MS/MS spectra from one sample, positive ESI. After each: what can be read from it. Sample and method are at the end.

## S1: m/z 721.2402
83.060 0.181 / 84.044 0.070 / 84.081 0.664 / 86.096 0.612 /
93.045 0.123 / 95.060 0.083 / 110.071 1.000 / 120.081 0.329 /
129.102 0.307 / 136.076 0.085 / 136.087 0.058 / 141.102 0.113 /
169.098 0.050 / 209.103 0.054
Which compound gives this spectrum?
Fragments with one fitting formula: 141.102 C7H13N2O+, 129.102 C6H13N2O+, 120.081 C8H10N+, 110.071 C5H8N3+, 93.045 C5H5N2+, 86.096 C5H12N+, 84.081 C5H10N+, 83.060 C4H7N2+. The spectrum may be mixed. Retention 17.0 min. Collision energy 50.

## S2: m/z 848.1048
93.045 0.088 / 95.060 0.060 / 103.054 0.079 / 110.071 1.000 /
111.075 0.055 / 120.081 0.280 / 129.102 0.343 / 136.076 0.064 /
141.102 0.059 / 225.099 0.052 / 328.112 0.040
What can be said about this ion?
Fragments with one fitting formula: 141.102 C7H13N2O+, 136.076 C8H10NO+, 129.102 C6H13N2O+, 120.081 C8H10N+, 110.071 C5H8N3+, 103.054 C8H7+, 95.060 C5H7N2+, 93.045 C5H5N2+. The spectrum may be mixed. Retention 17.0 min. Collision energy 50.

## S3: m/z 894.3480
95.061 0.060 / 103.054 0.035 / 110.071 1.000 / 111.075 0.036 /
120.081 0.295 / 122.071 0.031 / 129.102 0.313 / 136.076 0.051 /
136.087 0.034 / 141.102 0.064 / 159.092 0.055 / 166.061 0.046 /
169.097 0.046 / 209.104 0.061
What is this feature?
Fragments with one fitting formula: 141.102 C7H13N2O+, 136.076 C8H10NO+, 129.102 C6H13N2O+, 120.081 C8H10N+, 110.071 C5H8N3+, 95.061 C5H7N2+. The spectrum may be mixed. Retention 17.0 min. Collision energy 50.

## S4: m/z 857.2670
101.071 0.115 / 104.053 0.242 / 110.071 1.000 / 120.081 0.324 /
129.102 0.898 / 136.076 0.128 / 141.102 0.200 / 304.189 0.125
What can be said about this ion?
Fragments with one fitting formula: 141.102 C7H13N2O+, 136.076 C8H10NO+, 129.102 C6H13N2O+, 120.081 C8H10N+, 110.071 C5H8N3+. The spectrum may be mixed. Retention 17.0 min. Collision energy 50.

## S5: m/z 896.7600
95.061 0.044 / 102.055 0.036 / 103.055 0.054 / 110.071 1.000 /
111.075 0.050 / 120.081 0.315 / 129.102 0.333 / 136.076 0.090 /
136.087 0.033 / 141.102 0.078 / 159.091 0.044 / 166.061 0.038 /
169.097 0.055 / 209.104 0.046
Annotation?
Fragments with one fitting formula: 169.097 C8H13N2O2+, 141.102 C7H13N2O+, 136.076 C8H10NO+, 129.102 C6H13N2O+, 120.081 C8H10N+, 110.071 C5H8N3+, 103.055 C8H7+. The spectrum may be mixed. Retention 17.0 min. Collision energy 50.

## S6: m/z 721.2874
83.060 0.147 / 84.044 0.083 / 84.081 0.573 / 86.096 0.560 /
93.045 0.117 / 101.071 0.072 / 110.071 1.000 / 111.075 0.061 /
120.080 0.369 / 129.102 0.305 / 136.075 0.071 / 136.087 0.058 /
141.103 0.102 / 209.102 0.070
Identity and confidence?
Fragments with one fitting formula: 129.102 C6H13N2O+, 120.080 C8H10N+, 110.071 C5H8N3+, 93.045 C5H5N2+, 86.096 C5H12N+, 84.081 C5H10N+, 84.044 C4H6NO+, 83.060 C4H7N2+. The spectrum may be mixed. Retention 17.0 min. Collision energy 50.

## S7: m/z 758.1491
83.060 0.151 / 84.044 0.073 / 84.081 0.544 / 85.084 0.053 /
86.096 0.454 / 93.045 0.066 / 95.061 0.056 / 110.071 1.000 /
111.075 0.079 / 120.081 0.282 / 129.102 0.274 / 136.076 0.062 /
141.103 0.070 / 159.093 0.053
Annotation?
Fragments with one fitting formula: 129.102 C6H13N2O+, 120.081 C8H10N+, 110.071 C5H8N3+, 93.045 C5H5N2+, 86.096 C5H12N+, 84.081 C5H10N+, 84.044 C4H6NO+, 83.060 C4H7N2+. The spectrum may be mixed. Retention 17.0 min. Collision energy 50.

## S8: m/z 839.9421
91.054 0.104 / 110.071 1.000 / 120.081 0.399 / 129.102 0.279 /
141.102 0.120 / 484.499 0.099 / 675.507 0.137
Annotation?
Fragments with one fitting formula: 141.102 C7H13N2O+, 129.102 C6H13N2O+, 120.081 C8H10N+, 110.071 C5H8N3+, 91.054 C7H7+. The spectrum may be mixed. Retention 17.0 min. Collision energy 50.

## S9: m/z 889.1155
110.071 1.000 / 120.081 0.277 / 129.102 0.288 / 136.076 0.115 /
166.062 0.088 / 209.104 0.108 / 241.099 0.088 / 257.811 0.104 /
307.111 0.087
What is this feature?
Fragments with one fitting formula: 136.076 C8H10NO+, 129.102 C6H13N2O+, 120.081 C8H10N+, 110.071 C5H8N3+. The spectrum may be mixed. Retention 17.0 min. Collision energy 50.

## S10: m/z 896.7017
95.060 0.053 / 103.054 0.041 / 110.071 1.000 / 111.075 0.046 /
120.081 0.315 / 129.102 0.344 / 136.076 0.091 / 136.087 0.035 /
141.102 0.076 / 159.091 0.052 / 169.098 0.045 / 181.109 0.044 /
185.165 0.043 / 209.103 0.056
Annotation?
Fragments with one fitting formula: 159.091 C10H11N2+, 141.102 C7H13N2O+, 136.076 C8H10NO+, 129.102 C6H13N2O+, 120.081 C8H10N+, 110.071 C5H8N3+, 95.060 C5H7N2+. The spectrum may be mixed. Retention 17.0 min. Collision energy 50.

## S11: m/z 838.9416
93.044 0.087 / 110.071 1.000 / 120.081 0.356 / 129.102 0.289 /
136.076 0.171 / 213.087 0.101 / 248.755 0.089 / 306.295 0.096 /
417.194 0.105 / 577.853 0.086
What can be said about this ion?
Fragments with one fitting formula: 136.076 C8H10NO+, 129.102 C6H13N2O+, 120.081 C8H10N+, 110.071 C5H8N3+, 93.044 C5H5N2+. The spectrum may be mixed. Retention 17.0 min. Collision energy 50.

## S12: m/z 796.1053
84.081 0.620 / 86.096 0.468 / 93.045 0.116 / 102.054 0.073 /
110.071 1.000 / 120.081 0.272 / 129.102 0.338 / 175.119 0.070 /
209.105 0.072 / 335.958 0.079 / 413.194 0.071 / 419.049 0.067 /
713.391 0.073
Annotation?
Fragments with one fitting formula: 129.102 C6H13N2O+, 120.081 C8H10N+, 110.071 C5H8N3+, 93.045 C5H5N2+, 86.096 C5H12N+, 84.081 C5H10N+. The spectrum may be mixed. Retention 17.0 min. Collision energy 50.

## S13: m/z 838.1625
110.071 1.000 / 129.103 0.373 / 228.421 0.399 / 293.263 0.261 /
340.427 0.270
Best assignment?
Best ion formula, uncertain: C25H43N7O17P3S+. This scan alone may not settle the call. The spectrum may be mixed. Retention 17.0 min. Collision energy 50.
Ranked candidates for C25H42N7O17P3S [M+H]+: butanoyl-CoA, CCCC(=O)SCCNC(=O)CCNC(=O)C(O)C(C)(C)COP(=O)(O)OP(=O)(O)OCC1OC(n2cnc3c(N)ncnc32)C(O)C1OP(=O)(O)O 0.20; other 0.80

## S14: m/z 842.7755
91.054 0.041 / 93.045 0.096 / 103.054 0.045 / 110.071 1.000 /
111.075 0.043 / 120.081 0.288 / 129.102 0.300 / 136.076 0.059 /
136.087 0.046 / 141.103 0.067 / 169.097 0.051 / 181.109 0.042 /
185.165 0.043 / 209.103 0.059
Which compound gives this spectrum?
Fragments with one fitting formula: 169.097 C8H13N2O2+, 141.103 C7H13N2O+, 136.076 C8H10NO+, 129.102 C6H13N2O+, 120.081 C8H10N+, 110.071 C5H8N3+, 93.045 C5H5N2+. The spectrum may be mixed. Retention 17.0 min. Collision energy 50.

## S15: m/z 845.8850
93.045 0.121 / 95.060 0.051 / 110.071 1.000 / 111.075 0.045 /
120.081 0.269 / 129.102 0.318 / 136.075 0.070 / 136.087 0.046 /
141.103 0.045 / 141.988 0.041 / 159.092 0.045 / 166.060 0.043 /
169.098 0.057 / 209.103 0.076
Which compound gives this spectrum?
Fragments with one fitting formula: 136.075 C8H10NO+, 129.102 C6H13N2O+, 120.081 C8H10N+, 110.071 C5H8N3+, 95.060 C5H7N2+, 93.045 C5H5N2+. The spectrum may be mixed. Retention 17.0 min. Collision energy 50.

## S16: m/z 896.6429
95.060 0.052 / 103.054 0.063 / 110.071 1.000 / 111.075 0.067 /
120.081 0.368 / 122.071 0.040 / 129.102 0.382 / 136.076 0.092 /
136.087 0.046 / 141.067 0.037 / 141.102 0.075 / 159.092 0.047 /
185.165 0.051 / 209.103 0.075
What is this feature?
Fragments with one fitting formula: 141.102 C7H13N2O+, 136.076 C8H10NO+, 129.102 C6H13N2O+, 120.081 C8H10N+, 110.071 C5H8N3+, 103.054 C8H7+, 95.060 C5H7N2+. The spectrum may be mixed. Retention 17.0 min. Collision energy 50.

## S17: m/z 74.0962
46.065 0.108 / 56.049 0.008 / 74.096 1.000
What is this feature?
Losses from the precursor: C2H4 to 46.065. The ion is C4H12N+. Likely class: Organonitrogen compounds. Retention 17.0 min. Collision energy 50.

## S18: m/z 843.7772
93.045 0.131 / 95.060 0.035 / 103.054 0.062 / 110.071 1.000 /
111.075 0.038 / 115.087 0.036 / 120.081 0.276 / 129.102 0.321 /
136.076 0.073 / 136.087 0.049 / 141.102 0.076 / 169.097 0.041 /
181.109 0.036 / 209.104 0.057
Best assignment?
Fragments with one fitting formula: 141.102 C7H13N2O+, 136.076 C8H10NO+, 129.102 C6H13N2O+, 120.081 C8H10N+, 110.071 C5H8N3+, 103.054 C8H7+, 93.045 C5H5N2+. The spectrum may be mixed. Retention 17.0 min. Collision energy 50.

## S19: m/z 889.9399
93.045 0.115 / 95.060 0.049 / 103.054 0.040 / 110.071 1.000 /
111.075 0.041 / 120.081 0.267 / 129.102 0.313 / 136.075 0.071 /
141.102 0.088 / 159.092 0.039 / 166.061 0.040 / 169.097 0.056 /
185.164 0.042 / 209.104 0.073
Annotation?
Fragments with one fitting formula: 169.097 C8H13N2O2+, 141.102 C7H13N2O+, 136.075 C8H10NO+, 129.102 C6H13N2O+, 120.081 C8H10N+, 110.071 C5H8N3+, 93.045 C5H5N2+. The spectrum may be mixed. Retention 17.0 min. Collision energy 50.

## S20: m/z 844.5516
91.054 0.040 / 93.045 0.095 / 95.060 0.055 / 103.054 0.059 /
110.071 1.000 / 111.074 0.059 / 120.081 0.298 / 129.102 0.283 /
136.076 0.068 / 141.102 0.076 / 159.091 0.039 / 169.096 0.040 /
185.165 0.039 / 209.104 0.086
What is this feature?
Fragments with one fitting formula: 141.102 C7H13N2O+, 136.076 C8H10NO+, 129.102 C6H13N2O+, 120.081 C8H10N+, 110.071 C5H8N3+, 103.054 C8H7+, 95.060 C5H7N2+, 93.045 C5H5N2+. The spectrum may be mixed. Retention 17.0 min. Collision energy 50.

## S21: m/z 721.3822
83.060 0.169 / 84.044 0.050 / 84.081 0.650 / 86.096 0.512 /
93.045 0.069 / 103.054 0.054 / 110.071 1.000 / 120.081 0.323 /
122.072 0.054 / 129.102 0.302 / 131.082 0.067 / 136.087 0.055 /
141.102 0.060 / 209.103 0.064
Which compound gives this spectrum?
Fragments with one fitting formula: 131.082 C5H11N2O2+, 129.102 C6H13N2O+, 120.081 C8H10N+, 110.071 C5H8N3+, 93.045 C5H5N2+, 86.096 C5H12N+, 84.081 C5H10N+, 83.060 C4H7N2+. Candidate ion formulas, none certain: C27H57N6O16+ (97% of fragment height). The spectrum may be mixed. Retention 17.0 min. Collision energy 50.

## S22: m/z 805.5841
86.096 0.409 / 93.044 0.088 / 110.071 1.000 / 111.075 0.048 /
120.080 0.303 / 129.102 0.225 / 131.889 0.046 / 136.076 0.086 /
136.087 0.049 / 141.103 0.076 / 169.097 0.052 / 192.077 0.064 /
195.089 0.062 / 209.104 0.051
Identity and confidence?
Fragments with one fitting formula: 169.097 C8H13N2O2+, 136.076 C8H10NO+, 129.102 C6H13N2O+, 120.080 C8H10N+, 110.071 C5H8N3+, 93.044 C5H5N2+, 86.096 C5H12N+. The spectrum may be mixed. Retention 17.0 min. Collision energy 50.

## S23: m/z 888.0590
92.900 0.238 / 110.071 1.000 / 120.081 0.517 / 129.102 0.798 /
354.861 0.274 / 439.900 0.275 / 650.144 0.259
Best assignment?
Fragments with one fitting formula: 129.102 C6H13N2O+, 120.081 C8H10N+, 110.071 C5H8N3+. The spectrum may be mixed. Retention 17.0 min. Collision energy 50.

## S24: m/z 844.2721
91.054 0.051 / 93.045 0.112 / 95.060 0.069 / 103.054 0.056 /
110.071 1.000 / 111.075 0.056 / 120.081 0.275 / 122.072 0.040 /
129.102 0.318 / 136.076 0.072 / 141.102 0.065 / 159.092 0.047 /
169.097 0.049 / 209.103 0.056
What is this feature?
Fragments with one fitting formula: 141.102 C7H13N2O+, 136.076 C8H10NO+, 129.102 C6H13N2O+, 120.081 C8H10N+, 110.071 C5H8N3+, 103.054 C8H7+, 95.060 C5H7N2+, 93.045 C5H5N2+. The spectrum may be mixed. Retention 17.1 min. Collision energy 50.

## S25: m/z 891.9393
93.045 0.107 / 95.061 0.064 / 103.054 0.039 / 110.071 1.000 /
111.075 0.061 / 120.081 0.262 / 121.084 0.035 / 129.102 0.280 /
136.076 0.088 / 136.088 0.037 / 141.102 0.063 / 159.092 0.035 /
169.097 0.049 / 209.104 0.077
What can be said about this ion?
Fragments with one fitting formula: 141.102 C7H13N2O+, 136.076 C8H10NO+, 129.102 C6H13N2O+, 120.081 C8H10N+, 110.071 C5H8N3+, 95.061 C5H7N2+, 93.045 C5H5N2+. The spectrum may be mixed. Retention 17.1 min. Collision energy 50.

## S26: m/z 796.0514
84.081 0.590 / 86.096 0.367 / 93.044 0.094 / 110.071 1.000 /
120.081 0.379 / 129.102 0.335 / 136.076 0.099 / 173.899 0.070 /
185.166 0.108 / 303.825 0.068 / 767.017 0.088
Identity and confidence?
Fragments with one fitting formula: 136.076 C8H10NO+, 129.102 C6H13N2O+, 120.081 C8H10N+, 110.071 C5H8N3+, 93.044 C5H5N2+, 86.096 C5H12N+, 84.081 C5H10N+. The spectrum may be mixed. Retention 17.1 min. Collision energy 50.

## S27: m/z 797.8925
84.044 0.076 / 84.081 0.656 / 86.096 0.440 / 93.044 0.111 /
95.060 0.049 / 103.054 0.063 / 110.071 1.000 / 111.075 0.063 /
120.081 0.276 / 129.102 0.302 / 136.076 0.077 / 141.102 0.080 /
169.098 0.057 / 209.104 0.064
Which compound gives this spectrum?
Fragments with one fitting formula: 141.102 C7H13N2O+, 136.076 C8H10NO+, 129.102 C6H13N2O+, 120.081 C8H10N+, 110.071 C5H8N3+, 93.044 C5H5N2+, 86.096 C5H12N+, 84.081 C5H10N+. The spectrum may be mixed. Retention 17.1 min. Collision energy 50.

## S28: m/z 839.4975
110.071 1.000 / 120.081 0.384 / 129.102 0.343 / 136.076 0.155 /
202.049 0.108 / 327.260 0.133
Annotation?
Fragments with one fitting formula: 136.076 C8H10NO+, 129.102 C6H13N2O+, 120.081 C8H10N+, 110.071 C5H8N3+. The spectrum may be mixed. Retention 17.1 min. Collision energy 50.

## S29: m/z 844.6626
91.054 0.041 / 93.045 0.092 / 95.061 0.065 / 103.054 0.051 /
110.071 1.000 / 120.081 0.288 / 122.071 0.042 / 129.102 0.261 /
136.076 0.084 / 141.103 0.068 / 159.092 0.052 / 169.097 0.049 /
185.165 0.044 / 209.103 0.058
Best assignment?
Fragments with one fitting formula: 141.103 C7H13N2O+, 136.076 C8H10NO+, 129.102 C6H13N2O+, 120.081 C8H10N+, 110.071 C5H8N3+, 103.054 C8H7+, 95.061 C5H7N2+, 93.045 C5H5N2+. The spectrum may be mixed. Retention 17.1 min. Collision energy 50.

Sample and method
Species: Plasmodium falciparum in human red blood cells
Instrument: Thermo Orbitrap Exploris 240
Run details: health: infected; time: 12 h; material: red blood cells; dose: 41 µM; strain: PfD7-GFP; chromatography: HILIC; Atlantis Premier BEH Z-HILIC (100 x 2.1mm, 1.7um)
Dataset: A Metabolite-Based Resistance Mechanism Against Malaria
